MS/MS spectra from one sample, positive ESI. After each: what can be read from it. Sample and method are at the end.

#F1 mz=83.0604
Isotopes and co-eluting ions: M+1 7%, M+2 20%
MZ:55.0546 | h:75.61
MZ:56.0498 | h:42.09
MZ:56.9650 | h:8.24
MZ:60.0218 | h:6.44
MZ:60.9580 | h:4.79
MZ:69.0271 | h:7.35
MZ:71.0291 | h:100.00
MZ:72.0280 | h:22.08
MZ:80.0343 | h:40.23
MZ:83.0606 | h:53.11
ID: Ion C4H7N2+, likely [M+H]+ of C4H6N2; structure open. Retention time: 0.1 min. Energy setting: 40.

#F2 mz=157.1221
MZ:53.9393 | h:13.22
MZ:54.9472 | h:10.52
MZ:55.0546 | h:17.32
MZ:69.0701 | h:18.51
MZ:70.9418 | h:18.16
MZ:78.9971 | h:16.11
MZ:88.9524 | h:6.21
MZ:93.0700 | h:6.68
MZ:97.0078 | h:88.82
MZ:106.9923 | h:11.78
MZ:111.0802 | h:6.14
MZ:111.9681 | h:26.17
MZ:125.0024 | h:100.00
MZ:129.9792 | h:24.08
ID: Ion formula probably C9H17O2+. Some main peaks are unassigned, so the spectrum may be mixed. The spectrum may be mixed. Retention time: 0.2 min. Energy setting: 40.

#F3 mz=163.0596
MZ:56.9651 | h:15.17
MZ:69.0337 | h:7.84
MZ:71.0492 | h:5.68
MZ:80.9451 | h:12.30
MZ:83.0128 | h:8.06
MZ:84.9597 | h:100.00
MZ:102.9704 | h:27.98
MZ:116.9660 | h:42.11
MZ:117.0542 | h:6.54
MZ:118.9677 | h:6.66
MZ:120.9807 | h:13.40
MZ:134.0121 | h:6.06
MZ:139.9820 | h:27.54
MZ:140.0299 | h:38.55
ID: Ion formula probably C6H11O5+. Some main peaks are unassigned, so the spectrum may be mixed. The spectrum may be mixed. Retention time: 0.2 min. Energy setting: 40.

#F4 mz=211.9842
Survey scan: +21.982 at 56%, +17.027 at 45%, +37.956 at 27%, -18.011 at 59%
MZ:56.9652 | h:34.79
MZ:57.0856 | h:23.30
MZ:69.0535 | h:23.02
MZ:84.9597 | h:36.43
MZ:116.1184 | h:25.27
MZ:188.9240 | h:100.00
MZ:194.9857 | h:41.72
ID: Likely inorganic or metal-containing ion. Confidence 0.65. Retention time: 0.3 min. Energy setting: 40.

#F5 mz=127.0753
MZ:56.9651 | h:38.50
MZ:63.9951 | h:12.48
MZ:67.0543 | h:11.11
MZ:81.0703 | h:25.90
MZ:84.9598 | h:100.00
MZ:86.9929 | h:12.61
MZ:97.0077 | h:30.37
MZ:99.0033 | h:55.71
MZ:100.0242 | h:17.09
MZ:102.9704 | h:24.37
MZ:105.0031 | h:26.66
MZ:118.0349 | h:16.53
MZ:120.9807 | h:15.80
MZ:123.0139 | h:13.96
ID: Ion formula probably C7H11O2+. This scan alone may not settle the call. Some main peaks are unassigned, so the spectrum may be mixed. The spectrum may be mixed. Retention time: 0.4 min. Energy setting: 40.

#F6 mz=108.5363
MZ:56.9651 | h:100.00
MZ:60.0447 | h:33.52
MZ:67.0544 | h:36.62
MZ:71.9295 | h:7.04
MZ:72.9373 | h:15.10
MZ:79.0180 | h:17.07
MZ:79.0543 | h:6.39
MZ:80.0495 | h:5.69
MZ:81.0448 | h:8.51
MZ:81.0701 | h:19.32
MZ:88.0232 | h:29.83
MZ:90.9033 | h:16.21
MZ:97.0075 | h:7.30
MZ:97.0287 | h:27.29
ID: No confident match or formula. The spectrum may be mixed. Retention time: 0.6 min. Energy setting: 40.

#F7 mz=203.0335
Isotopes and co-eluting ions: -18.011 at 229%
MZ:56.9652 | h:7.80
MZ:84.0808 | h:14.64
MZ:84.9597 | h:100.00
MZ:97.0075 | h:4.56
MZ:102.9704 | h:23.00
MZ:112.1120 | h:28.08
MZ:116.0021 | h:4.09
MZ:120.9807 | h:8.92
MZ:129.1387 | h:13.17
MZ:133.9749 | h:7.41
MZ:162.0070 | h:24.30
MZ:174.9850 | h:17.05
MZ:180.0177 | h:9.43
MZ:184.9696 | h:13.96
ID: Reads as calcium adduct ion (CaC5H11N2O4+). This scan alone may not settle the call. Confidence 0.90. Retention time: 0.6 min. Energy setting: 40.

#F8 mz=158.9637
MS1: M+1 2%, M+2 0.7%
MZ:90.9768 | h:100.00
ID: Likely inorganic or metal-containing ion. Confidence 0.65. Retention time: 0.7 min. Energy setting: 40.

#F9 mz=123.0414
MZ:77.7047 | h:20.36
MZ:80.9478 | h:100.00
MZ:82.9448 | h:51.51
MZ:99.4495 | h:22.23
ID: Ion formula probably C5H8NaO2+. Another ion of the same compound would help confirm this. Some main peaks are unassigned, so the spectrum may be mixed. The spectrum may be mixed. Retention time: 0.7 min. Energy setting: 40.

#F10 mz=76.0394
MZ:57.0534 | h:30.20
MZ:58.0290 | h:100.00 | assignment:C2H4NO+
MZ:58.0370 | h:15.50
MZ:62.9848 | h:12.72
MZ:64.2166 | h:11.43
MZ:73.1077 | h:14.81
MZ:76.0393 | h:83.35 | assignment:C2H6NO2+ precursor
ID: Ion formula probably C2H6NO2+. Confidence 0.74. Retention time: 0.7 min. Energy setting: 40.
Possible structures for C2H5NO2 [M+H]+ (probability): 34% Glycine, NCC(=O)O; 6% 2-hydroxyacetamide, NC(=O)CO; 3% Methyl carbamate, COC(N)=O; 57% not listed

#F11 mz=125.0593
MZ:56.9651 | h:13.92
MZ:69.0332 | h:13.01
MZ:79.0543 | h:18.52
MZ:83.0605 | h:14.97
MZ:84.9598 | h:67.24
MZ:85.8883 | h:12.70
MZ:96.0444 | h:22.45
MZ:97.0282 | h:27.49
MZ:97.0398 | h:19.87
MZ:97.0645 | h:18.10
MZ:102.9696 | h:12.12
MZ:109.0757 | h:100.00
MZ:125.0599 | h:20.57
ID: Ion formula probably C7H9O2+. Some main peaks are unassigned, so the spectrum may be mixed. The spectrum may be mixed. Retention time: 0.8 min. Energy setting: 40.

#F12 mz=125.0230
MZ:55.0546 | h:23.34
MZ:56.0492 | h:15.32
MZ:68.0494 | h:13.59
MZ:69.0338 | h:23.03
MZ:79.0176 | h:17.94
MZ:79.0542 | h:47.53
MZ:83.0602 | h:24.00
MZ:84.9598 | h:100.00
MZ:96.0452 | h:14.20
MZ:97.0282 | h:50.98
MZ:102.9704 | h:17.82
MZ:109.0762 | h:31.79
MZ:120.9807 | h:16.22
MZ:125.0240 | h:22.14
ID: Ion formula probably C6H5O3+. Some main peaks are unassigned, so the spectrum may be mixed. The spectrum may be mixed. Retention time: 0.8 min. Energy setting: 40.

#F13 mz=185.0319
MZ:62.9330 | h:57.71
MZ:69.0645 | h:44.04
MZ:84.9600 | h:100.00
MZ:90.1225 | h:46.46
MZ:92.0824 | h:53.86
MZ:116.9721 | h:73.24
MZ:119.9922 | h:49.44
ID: Composition C5H10KN2O3+; not identified further. Another ion of the same compound would help confirm this. Some main peaks are unassigned, so the spectrum may be mixed. Retention time: 0.8 min. Energy setting: 40.

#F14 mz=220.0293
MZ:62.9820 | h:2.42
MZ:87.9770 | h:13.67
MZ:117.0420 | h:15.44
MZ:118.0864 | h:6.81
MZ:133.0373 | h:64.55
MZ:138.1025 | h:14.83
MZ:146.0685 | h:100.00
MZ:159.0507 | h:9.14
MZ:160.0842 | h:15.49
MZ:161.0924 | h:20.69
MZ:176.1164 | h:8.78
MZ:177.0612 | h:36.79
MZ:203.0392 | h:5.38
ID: Unassigned. The spectrum may be mixed. Retention time: 0.8 min. Energy setting: 40.

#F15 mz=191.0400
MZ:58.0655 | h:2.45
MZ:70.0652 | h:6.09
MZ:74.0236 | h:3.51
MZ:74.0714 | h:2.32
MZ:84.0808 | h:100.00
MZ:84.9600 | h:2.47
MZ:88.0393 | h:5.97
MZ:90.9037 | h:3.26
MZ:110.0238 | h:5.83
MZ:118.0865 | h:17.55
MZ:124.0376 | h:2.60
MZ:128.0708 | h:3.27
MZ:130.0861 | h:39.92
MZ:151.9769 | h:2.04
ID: No annotation. The spectrum may be mixed. Retention time: 0.8 min. Energy setting: 40.

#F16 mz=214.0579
MZ:63.9005 | h:47.46
MZ:85.0282 | h:57.23 | assignment:C4H5O2+
MZ:116.9969 | h:74.27 | assignment:C5H4KN+•
MZ:117.1267 | h:49.88
MZ:135.0077 | h:100.00
MZ:210.8717 | h:53.42
ID: [M+K]+ of C6H13N3O3; a weak lead is Citrulline, NC(=O)NCCCC(N)C(=O)O or something close to it. Class: Carboxylic acids and derivatives. Another ion of the same compound would help confirm this. Confidence 0.69. Retention time: 0.8 min. Energy setting: 40.

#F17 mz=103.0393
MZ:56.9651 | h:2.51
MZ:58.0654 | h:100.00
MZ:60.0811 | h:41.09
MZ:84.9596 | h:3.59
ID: Unassigned. The spectrum may be mixed. Retention time: 0.8 min. Energy setting: 40.

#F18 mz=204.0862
MZ:60.0447 | h:20.80 | assignment:C2H6NO+
MZ:69.0337 | h:6.32 | assignment:C4H5O+
MZ:76.0393 | h:17.58 | assignment:C2H6NO2+
MZ:84.0443 | h:100.00 | assignment:C4H6NO+
MZ:84.9597 | h:14.77
MZ:96.0440 | h:22.20 | assignment:C5H6NO+
MZ:97.0286 | h:6.95 | assignment:C5H5O2+
MZ:98.0602 | h:7.12 | assignment:C5H8NO+
MZ:124.0395 | h:13.17 | assignment:C6H6NO2+
MZ:126.0548 | h:12.27 | assignment:C6H8NO2+
MZ:130.0499 | h:21.67 | assignment:C5H8NO3+
MZ:138.0550 | h:45.95 | assignment:C7H8NO2+
MZ:142.0504 | h:23.14 | assignment:C6H8NO3+
MZ:144.0658 | h:21.97 | assignment:C6H10NO3+
ID: [M+H-H2O]+ of C8H15NO6; probably N-acetylglucosamine, CC(=O)NC1C(O)OC(CO)C(O)C1O or a near isomer. Confidence 0.82. The spectrum may be mixed. Retention time: 0.8 min. Energy setting: 40.
Possible structures (probability): 48% N-acetylglucosamine, CC(=O)NC1C(O)OC(CO)C(O)C1O as [M+H-H2O]+; 9% CC1=NC2C(O1)OC(CO)C(O)C2O as [M+H]+; 8% N-Acetyl-D-Mannosamine, CC(=O)NC(C=O)C(O)C(O)C(O)CO as [M+H-H2O]+; 35% not listed

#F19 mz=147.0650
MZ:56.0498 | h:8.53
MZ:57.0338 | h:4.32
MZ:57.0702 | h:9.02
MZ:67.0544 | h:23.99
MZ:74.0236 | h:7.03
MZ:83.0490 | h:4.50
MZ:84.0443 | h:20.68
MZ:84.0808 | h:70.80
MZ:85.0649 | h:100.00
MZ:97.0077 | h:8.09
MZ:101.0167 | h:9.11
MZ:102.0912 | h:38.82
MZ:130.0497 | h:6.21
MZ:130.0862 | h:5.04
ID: No annotation. The spectrum may be mixed. Retention time: 0.9 min. Energy setting: 40.

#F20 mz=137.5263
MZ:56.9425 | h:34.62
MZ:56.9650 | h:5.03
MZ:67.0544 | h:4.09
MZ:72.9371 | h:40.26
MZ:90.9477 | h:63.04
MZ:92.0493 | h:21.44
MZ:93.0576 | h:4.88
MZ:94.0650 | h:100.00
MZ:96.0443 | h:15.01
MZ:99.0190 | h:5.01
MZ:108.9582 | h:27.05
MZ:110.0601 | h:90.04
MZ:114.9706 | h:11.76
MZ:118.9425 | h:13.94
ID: No annotation. The spectrum may be mixed. Retention time: 1.0 min. Energy setting: 40.

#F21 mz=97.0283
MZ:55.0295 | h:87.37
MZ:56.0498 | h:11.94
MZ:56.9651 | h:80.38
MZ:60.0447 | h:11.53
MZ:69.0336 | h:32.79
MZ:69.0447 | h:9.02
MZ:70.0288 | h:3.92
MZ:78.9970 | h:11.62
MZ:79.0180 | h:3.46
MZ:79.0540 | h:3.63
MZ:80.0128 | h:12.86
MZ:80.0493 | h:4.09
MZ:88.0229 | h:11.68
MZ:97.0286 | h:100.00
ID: Composition C5H5O2+; not identified further. Another ion of the same compound would help confirm this. The spectrum may be mixed. Retention time: 1.0 min. Energy setting: 40.

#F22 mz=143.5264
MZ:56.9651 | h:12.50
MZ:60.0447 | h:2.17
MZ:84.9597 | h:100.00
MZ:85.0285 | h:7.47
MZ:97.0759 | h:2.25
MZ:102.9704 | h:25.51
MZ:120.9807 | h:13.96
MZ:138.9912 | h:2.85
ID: Likely inorganic or metal-containing ion. Confidence 0.80. The spectrum may be mixed. Retention time: 1.0 min. Energy setting: 40.

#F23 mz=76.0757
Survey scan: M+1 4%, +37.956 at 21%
MZ:56.9651 | h:4.37
MZ:58.0290 | h:3.36
MZ:58.0655 | h:92.04 | assignment:C3H8N+
MZ:59.0733 | h:100.00
MZ:76.0757 | h:44.63 | assignment:C3H10NO+ precursor
ID: Likely Trimethylamine N-oxide, C[N+](C)(C)[O-] (C3H9NO, [M+H]+). Class: Organonitrogen compounds. Confidence 0.77. Retention time: 1.0 min. Energy setting: 40.
Possible structures for C3H9NO [M+H]+ (probability): 77% Trimethylamine N-oxide, C[N+](C)(C)[O-]; 23% not listed

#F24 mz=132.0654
MZ:56.9651 | h:4.94
MZ:58.0655 | h:100.00 | assignment:C3H8N+
MZ:69.0337 | h:5.89 | assignment:C4H5O+
MZ:72.9373 | h:10.31
MZ:73.0886 | h:6.21
MZ:84.9597 | h:4.23
MZ:86.0600 | h:7.14 | assignment:C4H8NO+
MZ:90.0549 | h:5.02 | assignment:C3H8NO2+
MZ:90.9034 | h:8.55
MZ:90.9478 | h:6.95
MZ:97.0285 | h:4.66 | assignment:C5H5O2+
MZ:104.0705 | h:8.64 | assignment:C4H10NO2+
MZ:115.0392 | h:6.31 | assignment:C5H7O3+
MZ:132.0659 | h:5.66 | assignment:C5H10NO3+ precursor
ID: Ion C5H10NO3+, likely [M+H]+ of C5H9NO3; structure open. Confidence 0.75. The spectrum may be mixed. Retention time: 1.0 min. Energy setting: 40.

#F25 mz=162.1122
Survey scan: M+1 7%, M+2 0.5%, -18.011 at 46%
MZ:56.9650 | h:6.35
MZ:57.0337 | h:6.87 | assignment:C3H5O+
MZ:60.0810 | h:38.45 | assignment:C3H10N+
MZ:69.0335 | h:3.14 | assignment:C4H5O+
MZ:84.9597 | h:49.41
MZ:85.0285 | h:26.29 | assignment:C4H5O2+
MZ:102.0911 | h:17.41 | assignment:C5H12NO+
MZ:102.9703 | h:7.21
MZ:103.0390 | h:45.61 | assignment:C4H7O3+
MZ:116.9722 | h:3.57
MZ:117.0463 | h:2.06
MZ:139.9820 | h:2.20
MZ:143.9950 | h:1.85
MZ:162.1120 | h:100.00 | assignment:C7H16NO3+ precursor
ID: Composition C7H16NO3+; not identified further. Class: Organonitrogen compounds. Confidence 1.00. Retention time: 1.0 min. Energy setting: 40.

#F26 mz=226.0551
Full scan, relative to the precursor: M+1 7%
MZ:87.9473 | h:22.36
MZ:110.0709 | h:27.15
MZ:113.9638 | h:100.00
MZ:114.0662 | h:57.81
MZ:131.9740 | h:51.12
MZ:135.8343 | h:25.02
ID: Unknown. Retention time: 1.0 min. Energy setting: 40.

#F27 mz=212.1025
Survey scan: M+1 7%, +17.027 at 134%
MZ:56.9653 | h:4.40
MZ:72.9372 | h:7.62
MZ:84.9597 | h:7.71
MZ:113.9635 | h:6.26
MZ:131.9740 | h:6.07
MZ:139.0867 | h:100.00 | assignment:C7H11N2O+
MZ:188.9225 | h:5.99
ID: Ion formula probably C9H14N3O3+. Confidence 0.51. Retention time: 1.0 min. Energy setting: 40.

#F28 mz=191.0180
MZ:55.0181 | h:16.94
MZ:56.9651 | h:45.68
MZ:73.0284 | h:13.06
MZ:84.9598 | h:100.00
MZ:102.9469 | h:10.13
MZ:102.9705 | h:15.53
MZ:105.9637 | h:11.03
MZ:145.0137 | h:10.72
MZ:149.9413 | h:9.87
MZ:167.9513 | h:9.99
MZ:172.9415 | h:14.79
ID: Likely inorganic or metal-containing ion. Confidence 0.80. Retention time: 1.0 min. Energy setting: 40.

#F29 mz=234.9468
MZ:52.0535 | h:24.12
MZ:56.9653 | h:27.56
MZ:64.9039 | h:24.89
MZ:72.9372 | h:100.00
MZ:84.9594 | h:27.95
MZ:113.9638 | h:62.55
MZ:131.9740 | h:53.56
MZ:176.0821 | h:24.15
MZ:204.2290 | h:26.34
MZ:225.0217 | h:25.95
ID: Likely inorganic or metal-containing ion. Confidence 0.80. Retention time: 1.1 min. Energy setting: 40.

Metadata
Organism or sample type: Canis lupus familiaris
Mass spectrometer: Thermo Q Exactive Orbitrap
Sample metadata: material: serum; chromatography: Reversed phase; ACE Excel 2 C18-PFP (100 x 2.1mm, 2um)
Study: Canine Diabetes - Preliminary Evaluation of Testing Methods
